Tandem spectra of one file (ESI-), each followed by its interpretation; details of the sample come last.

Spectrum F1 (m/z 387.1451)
345.228; 80
345.187; 3
327.218; 10
187.097; 11 C9H15O4-
165.128; 4
157.123; 11 C9H17O2-
139.113; 26 C9H15O-
127.113; 10 C8H15O-
125.097; 7 C8H13O-
101.024; 3
99.081; 8 C6H11O-
71.014; 4
59.014; 100 C2H3O2-
Interpretation: Tentative composition C21H23O7-. Collision energy 27.5.

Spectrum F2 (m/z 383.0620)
383.062; 100 C16H15O11- (precursor)
293.031; 6 C13H9O8- loss of C3H6O3
237.040; 96 C11H9O6-
218.021; 10
191.036; 5 C10H7O4-
190.027; 7
177.019; 9
161.024; 18 C9H5O3-
151.040; 5 C8H7O3-
145.014; 8 C5H5O5-
139.040; 20 C7H7O3-
139.003; 9
127.003; 17 C5H3O4-
124.017; 9
113.024; 7 C5H5O3-
111.009; 17 C5H3O3-
105.019; 20 C3H5O4-
101.024; 20 C4H5O3-
99.009; 6 C4H3O3-
96.993; 9 C4HO3-
71.014; 22 C3H3O2-
59.014; 22 C2H3O2-
Interpretation: C16H15O11-; most likely C16H16O11 as [M-H]-. No structure assigned. Collision energy 27.5.

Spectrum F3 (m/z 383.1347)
383.135; 31 C18H23O9- (precursor)
164.048; 3
147.045; 8 C9H7O2-
122.037; 6
121.029; 18 C7H5O2-
119.050; 30 C8H7O-
97.066; 10 C6H9O-
87.009; 9 C3H3O3-
59.014; 100 C2H3O2-
Interpretation: C18H23O9-; most likely C18H24O9 as [M-H]-. No structure assigned. Collision energy 27.5.

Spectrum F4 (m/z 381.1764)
59.014; 100 C2H3O2-
Interpretation: C16H29O10-; most likely C14H26O8 as [M+CH3COO]-. No structure assigned. Collision energy 27.5.

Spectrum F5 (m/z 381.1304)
381.128; 26 C17H21N2O8- (precursor)
321.109; 100 C15H17N2O6- loss of C2H4O2
293.115; 6 C14H17N2O5- loss of C3H4O3
245.093; 45 C13H13N2O3-
219.114; 8 C12H15N2O2-
219.078; 40 C11H11N2O3-
217.098; 10 C12H13N2O2-
205.062; 68 C10H9N2O3-
203.082; 13 C11H11N2O2-
199.087; 3
191.083; 34 C10H11N2O2-
177.067; 24 C9H9N2O2-
176.059; 8
173.072; 12 C10H9N2O-
161.072; 6 C9H9N2O-
159.056; 14 C9H7N2O-
137.024; 6 C7H5O3-
101.024; 4
73.029; 10 C3H5O2-
71.014; 4
59.014; 33 C2H3O2-
Interpretation: Tentative composition C17H21N2O8-. Collision energy 27.5.

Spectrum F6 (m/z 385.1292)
343.212; 23
343.118; 37
223.045; 26
213.077; 28 C10H13O5-
205.034; 8
180.058; 12 C13H8O-•
151.075; 7
125.097; 11 C8H13O-
111.009; 12 C5H3O3-
101.024; 9 C4H5O3-
85.030; 42 C4H5O2-
71.014; 8 C3H3O2-
59.014; 100 C2H3O2-
Interpretation: Tentative composition C21H21O7-. Collision energy 27.5.

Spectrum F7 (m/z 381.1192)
381.119; 45 C18H21O9- (precursor)
363.109; 15 C18H19O8- loss of H2O
243.102; 11
164.048; 38 C9H8O3-•
163.040; 42 C9H7O3-
146.037; 24 C9H6O2-•
145.029; 100 C9H5O2-
122.037; 4
121.029; 18 C7H5O2-
117.034; 4 C8H5O-
Interpretation: C18H21O9-; most likely C18H22O9 as [M-H]-. No structure assigned. Collision energy 27.5.

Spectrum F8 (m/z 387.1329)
387.133; 100 C14H27O10S- (precursor)
369.123; 3 C14H25O9S- loss of H2O
225.080; 3 C8H17O5S-
207.069; 4 C8H15O4S-
133.014; 2 C4H5O5-
101.024; 1
94.981; 28 CH3O3S-
79.957; 8
Interpretation: Tentative composition C14H27O10S-. Collision energy 27.5.
Chance of each structure for C14H28O10S [M-H]-: 0.10 COCOC1CC(CO)C(OS(C)(=O)=O)C(OCOC)C1OCOC | 0.90 other

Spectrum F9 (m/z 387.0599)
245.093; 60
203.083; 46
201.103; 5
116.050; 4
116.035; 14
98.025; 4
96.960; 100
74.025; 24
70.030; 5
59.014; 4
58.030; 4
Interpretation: By mass alone: 116.035 C4H6NO3-, 74.025 C2H4NO2-, 70.030 C3H4NO-. Collision energy 27.5.

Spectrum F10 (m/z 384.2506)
59.014; 100 C2H3O2-
Interpretation: Tentative composition C19H34N3O5-. Collision energy 27.5.

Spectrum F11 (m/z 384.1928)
384.193; 100 C21H26N3O4- (precursor)
273.124; 5
245.130; 2 C14H17N2O2-
223.145; 21 C12H19N2O2-
206.118; 14 C12H16NO2-
196.849; 1
195.151; 3 C11H19N2O-
180.091; 3
166.075; 2
160.040; 11 C9H6NO2-
153.067; 41 C7H9N2O2-
139.087; 1
137.036; 2 C6H5N2O2-
134.061; 22 C8H8NO-
133.053; 3
110.061; 3 C6H8NO-
82.066; 3 C5H8N-
79.891; 1
Interpretation: Tentative composition C21H26N3O4-. Collision energy 27.5.

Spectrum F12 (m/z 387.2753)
59.014; 100 C2H3O2-
Interpretation: C21H39O6-; most likely C21H40O6 as [M-H]-. No structure assigned. Collision energy 27.5.

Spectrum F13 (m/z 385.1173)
385.117; 100 C14H25O10S- (precursor)
265.075; 1 C10H17O6S-
223.065; 4 C8H15O5S-
223.046; 1 C7H11O8-
205.054; 9 C8H13O4S-
164.048; 1
163.039; 1
129.019; 1
113.024; 2 C5H5O3-
101.024; 4 C4H5O3-
96.960; 2 HO4S-
89.024; 1 C3H5O3-
87.009; 1
85.029; 2 C4H5O2-
79.957; 17
71.014; 2 C3H3O2-
59.014; 3 C2H3O2-
Interpretation: Tentative composition C14H25O10S-. Collision energy 27.5.
Chance of each structure for C14H26O10S [M-H]-: 0.07 CCSC1OC(CO)C(OC2OC(CO)C(O)C(O)C2O)C(O)C1O | 0.05 alpha-Rhap-(1->3)-Glcp-O[CH2]2SH, CC1OC(OC2C(O)C(CO)OC(OCCS)C2O)C(O)C(O)C1O | 0.88 other

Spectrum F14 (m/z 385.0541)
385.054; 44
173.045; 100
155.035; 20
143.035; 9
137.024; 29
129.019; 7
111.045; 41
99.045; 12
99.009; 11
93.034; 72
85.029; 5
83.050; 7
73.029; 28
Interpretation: By mass alone: 143.035 C6H7O4-, 129.019 C5H5O4-, 111.045 C6H7O2-, 99.045 C5H7O2-, 99.009 C4H3O3-, 93.034 C6H5O-, 83.050 C5H7O-, 73.029 C3H5O2-. Collision energy 27.5.

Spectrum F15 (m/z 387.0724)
343.083; 100 C18H15O7- loss of CO2
313.072; 45 C17H13O6- loss of C2H2O3
298.050; 5
283.062; 4
269.081; 17
266.058; 4
254.059; 48 C15H10O4-•
240.080; 13 C15H12O3-•
239.071; 19 C15H11O3-
237.056; 5 C15H9O3-
226.062; 5
225.057; 4
223.076; 12 C15H11O2-
222.069; 12 C15H10O2-•
211.076; 12 C14H11O2-
210.069; 88 C14H10O2-•
209.061; 21 C14H9O2-
193.066; 5 C14H9O-
182.074; 8
146.033; 4
145.030; 10 C9H5O2-
59.014; 4 C2H3O2-
Interpretation: Tentatively Cryptostictic acid, COc1cc(C)c2c(c1CO)Oc1c(c(C)c(O)c3c1C(O)OC3=O)OC2=O or a related isomer (C19H16O9, [M-H]-). Collision energy 27.5.

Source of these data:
Species named by the depositors: Selaginella moellendorffii
MS platform: Q Exactive
Study: Reference metabolome of Selaginella moellendorffii, several tissues, redundant spectra removed
